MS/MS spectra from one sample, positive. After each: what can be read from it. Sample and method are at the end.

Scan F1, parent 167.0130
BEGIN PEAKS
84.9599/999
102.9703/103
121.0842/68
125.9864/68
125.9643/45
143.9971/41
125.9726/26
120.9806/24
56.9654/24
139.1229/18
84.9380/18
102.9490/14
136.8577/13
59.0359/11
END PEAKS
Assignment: Likely inorganic or metal-containing ion. Confidence 0.80. Eluted at 10.2 min.

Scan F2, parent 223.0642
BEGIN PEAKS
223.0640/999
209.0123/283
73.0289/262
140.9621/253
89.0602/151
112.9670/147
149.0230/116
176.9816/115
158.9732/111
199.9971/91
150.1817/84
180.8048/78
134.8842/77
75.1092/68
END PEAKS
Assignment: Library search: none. No formula scored well. Fragments with one fitting formula: 89.0602 C4H9O2+, 73.0289 C3H5O2+. Often a marker: 89.0602 (polyethylene glycol unit); isomers are possible. Eluted at 8.5 min.

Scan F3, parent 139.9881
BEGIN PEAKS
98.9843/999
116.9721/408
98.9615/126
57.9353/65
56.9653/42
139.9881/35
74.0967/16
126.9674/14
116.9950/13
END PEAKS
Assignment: Likely inorganic or metal-containing ion. Confidence 0.80. Eluted at 10.0 min.

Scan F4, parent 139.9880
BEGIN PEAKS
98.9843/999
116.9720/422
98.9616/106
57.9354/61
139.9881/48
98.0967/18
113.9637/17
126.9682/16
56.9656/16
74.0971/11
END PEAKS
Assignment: Likely inorganic or metal-containing ion. Confidence 0.80. Eluted at 10.9 min.

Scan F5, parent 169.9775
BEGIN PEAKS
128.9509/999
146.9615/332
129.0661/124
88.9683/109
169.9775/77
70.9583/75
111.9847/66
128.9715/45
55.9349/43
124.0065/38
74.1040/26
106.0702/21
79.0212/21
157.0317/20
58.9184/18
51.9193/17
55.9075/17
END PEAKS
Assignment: Likely inorganic or metal-containing ion. Confidence 0.80. Eluted at 10.9 min.

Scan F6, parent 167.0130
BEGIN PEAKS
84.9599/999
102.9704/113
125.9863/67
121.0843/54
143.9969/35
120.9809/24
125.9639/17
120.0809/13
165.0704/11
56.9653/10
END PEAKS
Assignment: Likely inorganic or metal-containing ion. Confidence 0.80. Eluted at 8.1 min.

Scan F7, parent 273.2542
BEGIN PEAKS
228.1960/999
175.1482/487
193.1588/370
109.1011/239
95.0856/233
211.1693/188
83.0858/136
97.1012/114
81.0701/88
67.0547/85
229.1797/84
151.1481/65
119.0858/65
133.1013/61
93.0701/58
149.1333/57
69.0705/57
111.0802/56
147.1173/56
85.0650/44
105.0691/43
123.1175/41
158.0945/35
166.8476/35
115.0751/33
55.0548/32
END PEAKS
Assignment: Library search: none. Formula candidates: C15H33N2O2+, score 0.11. Mass differences fit C2H7N to 228.1960. Fragments with one fitting formula: 151.1481 C11H19+, 109.1011 C8H13+, 97.1012 C7H13+, 95.0856 C7H11+, 83.0858 C6H11+, 81.0701 C6H9+, 69.0705 C5H9+, 67.0547 C5H7+. Eluted at 8.8 min.

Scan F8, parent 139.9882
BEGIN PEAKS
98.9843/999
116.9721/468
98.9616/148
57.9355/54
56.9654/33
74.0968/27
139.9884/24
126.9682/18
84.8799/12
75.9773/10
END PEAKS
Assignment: Likely inorganic or metal-containing ion. Confidence 0.80. Eluted at 9.5 min.

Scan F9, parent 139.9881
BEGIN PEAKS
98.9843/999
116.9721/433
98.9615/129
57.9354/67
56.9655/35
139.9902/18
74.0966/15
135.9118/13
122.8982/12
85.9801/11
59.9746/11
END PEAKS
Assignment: Likely inorganic or metal-containing ion. Confidence 0.80. Eluted at 9.1 min.

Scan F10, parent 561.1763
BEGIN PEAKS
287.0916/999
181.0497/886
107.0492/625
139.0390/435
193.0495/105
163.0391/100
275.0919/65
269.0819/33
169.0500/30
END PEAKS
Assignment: [M+H]+ of C31H28O10; best candidate, uncertain: O=C(CCc1ccc(O)cc1)c1c(O)cc(O)c(Cc2c(O)cc(O)c(C(=O)CCc3ccc(O)cc3)c2O)c1O. Likely class: Diarylheptanoids. Confidence 0.68. Eluted at 10.7 min.
Fragment ions: 287.0916: C16H15O5+; 275.0919: C15H15O5+; 193.0495: C10H9O4+; 181.0497: C9H9O4+; 163.0391: C9H7O3+; 139.0390: C7H7O3+; 107.0492: C7H7O+
Ranked candidates for C31H28O10 [M+H]+: O=C(CCc1ccc(O)cc1)c1c(O)cc(O)c(Cc2c(O)cc(O)c(C(=O)CCc3ccc(O)cc3)c2O)c1O 0.68; none of these 0.32

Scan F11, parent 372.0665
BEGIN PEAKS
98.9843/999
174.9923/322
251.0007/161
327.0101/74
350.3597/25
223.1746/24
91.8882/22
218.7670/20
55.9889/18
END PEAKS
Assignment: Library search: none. Formula candidates: C9H20NNaO11P+, score 0.08. Eluted at 9.8 min.

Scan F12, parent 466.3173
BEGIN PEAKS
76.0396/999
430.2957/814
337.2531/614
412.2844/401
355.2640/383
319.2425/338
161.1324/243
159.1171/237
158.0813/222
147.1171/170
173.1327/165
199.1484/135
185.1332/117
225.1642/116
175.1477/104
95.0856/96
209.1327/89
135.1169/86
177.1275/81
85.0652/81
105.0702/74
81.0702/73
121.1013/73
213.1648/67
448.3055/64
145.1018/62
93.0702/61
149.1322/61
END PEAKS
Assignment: [M+H]+ of C26H43NO6; best candidate, uncertain: glycohyocholic acid, CC(CCC(=O)NCC(=O)O)C1CCC2C3C(O)C(O)C4CC(O)CCC4(C)C3CCC12C. Likely class: Steroids and steroid derivatives. Confidence 0.68. Eluted at 8.3 min.
Fragment ions: 448.3055: C26H42NO5+; 430.2957: C26H40NO4+; 412.2844: C26H38NO3+; 355.2640: C24H35O2+; 337.2531: C24H33O+; 319.2425: C24H31+; 225.1642: C17H21+; 213.1648: C16H21+; 209.1327: C16H17+; 199.1484: C15H19+; 185.1332: C14H17+; 177.1275: C12H17O+; 175.1477: C13H19+; 173.1327: C13H17+; 161.1324: C12H17+; 159.1171: C12H15+; 158.0813: C7H12NO3+; 149.1322: C11H17+; 147.1171: C11H15+; 145.1018: C11H13+; 135.1169: C10H15+; 121.1013: C9H13+; 105.0702: C8H9+; 95.0856: C7H11+; 93.0702: C7H9+; 85.0652: C5H9O+; 81.0702: C6H9+; 76.0396: C2H6NO2+
Ranked candidates for C26H43NO6 [M+H]+: glycohyocholic acid, CC(CCC(=O)NCC(=O)O)C1CCC2C3C(O)C(O)C4CC(O)CCC4(C)C3CCC12C 0.68; none of these 0.32

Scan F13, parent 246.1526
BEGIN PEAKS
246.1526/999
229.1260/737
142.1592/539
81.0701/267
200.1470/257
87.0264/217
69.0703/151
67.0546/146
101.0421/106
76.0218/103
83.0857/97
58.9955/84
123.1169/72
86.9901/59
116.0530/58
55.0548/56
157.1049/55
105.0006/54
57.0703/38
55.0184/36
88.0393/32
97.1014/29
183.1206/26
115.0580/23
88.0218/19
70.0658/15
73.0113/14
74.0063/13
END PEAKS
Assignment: [M+H]+ of C12H23NO2S, probably 2-octyl-1,3-thiazolidine-4-carboxylic acid, CCCCCCCCC1NC(C(=O)O)CS1. Likely class: Carboxylic acids and derivatives. Confidence 0.70. Eluted at 8.0 min.
Fragment ions: 246.1526: C12H24NO2S+ (precursor); 229.1260: C12H21O2S+; 200.1470: C11H22NS+; 157.1049: C9H17S+; 142.1592: C9H20N+; 123.1169: C9H15+; 116.0530: C5H10NS+; 105.0006: C3H5O2S+; 101.0421: C5H9S+; 88.0393: C3H6NO2+; 87.0264: C4H7S+; 86.9901: C3H3OS+; 83.0857: C6H11+; 81.0701: C6H9+; 76.0218: C2H6NS+; 69.0703: C5H9+; 67.0546: C5H7+; 58.9955: C2H3S+; 57.0703: C4H9+ (*CCCC); 55.0548: C4H7+; 55.0184: C3H3O+
Ranked candidates for C12H23NO2S [M+H]+: 2-octyl-1,3-thiazolidine-4-carboxylic acid, CCCCCCCCC1NC(C(=O)O)CS1 0.70; none of these 0.30

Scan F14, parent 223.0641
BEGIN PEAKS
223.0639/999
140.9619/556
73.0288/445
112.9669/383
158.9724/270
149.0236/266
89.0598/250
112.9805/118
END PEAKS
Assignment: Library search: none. No formula scored well. Fragments with one fitting formula: 89.0598 C4H9O2+, 73.0288 C3H5O2+. Often a marker: 89.0598 (polyethylene glycol unit); isomers are possible. Eluted at 10.6 min.

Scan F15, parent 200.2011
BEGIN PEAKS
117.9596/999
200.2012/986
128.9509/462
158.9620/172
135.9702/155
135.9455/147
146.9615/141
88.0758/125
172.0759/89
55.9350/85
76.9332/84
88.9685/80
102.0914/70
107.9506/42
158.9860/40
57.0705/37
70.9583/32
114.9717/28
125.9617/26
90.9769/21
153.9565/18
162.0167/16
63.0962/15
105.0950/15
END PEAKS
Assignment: The ion is C12H26NO+. Much of the strong signal is not assigned to this ion. Eluted at 10.8 min.

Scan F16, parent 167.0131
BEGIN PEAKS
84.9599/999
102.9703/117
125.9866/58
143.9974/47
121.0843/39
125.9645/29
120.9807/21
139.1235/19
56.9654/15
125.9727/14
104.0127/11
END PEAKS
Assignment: Likely inorganic or metal-containing ion. Confidence 0.80. Eluted at 9.0 min.

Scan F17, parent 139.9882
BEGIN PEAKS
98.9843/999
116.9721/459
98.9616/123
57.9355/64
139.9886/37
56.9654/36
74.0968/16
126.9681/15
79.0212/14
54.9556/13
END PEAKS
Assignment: Likely inorganic or metal-containing ion. Confidence 0.80. Eluted at 8.3 min.

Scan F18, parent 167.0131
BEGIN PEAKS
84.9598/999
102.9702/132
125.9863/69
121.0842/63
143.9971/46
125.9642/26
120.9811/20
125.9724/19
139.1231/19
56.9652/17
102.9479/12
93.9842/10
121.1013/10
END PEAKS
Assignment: Likely inorganic or metal-containing ion. Confidence 0.80. Eluted at 8.6 min.

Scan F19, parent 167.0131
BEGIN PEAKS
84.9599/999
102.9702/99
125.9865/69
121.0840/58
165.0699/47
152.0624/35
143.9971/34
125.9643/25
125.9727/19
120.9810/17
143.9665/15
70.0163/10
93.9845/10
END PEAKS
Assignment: Likely inorganic or metal-containing ion. Confidence 0.80. Eluted at 9.6 min.

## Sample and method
Species: Bacteroides thetaiotaomicron
Instrument: Q Exactive
Preparation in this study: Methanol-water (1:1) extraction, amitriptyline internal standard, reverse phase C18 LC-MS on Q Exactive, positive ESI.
Study design: Time-course pilot of Bacteroides thetaiotaomicron grown anaerobically in diluted BHI supplemented with chemical compounds (IQ, phloretin, a reference chemical mix) at several volumes. Cultures are compared with uninoculated medium controls at 0, 6, 12 and 24 h to see microbial metabolism of the compounds.
Time: 0 h
Method: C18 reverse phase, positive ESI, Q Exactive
Strain: VPI-5482
Setting: anaerobic
Extract: methanol-water (1:1)
Medium: diluted BHI
Treatment: phloretin
Material: culture supernatant
Dose: 100 uL
Title: Bacteroides thetaiotaomicron
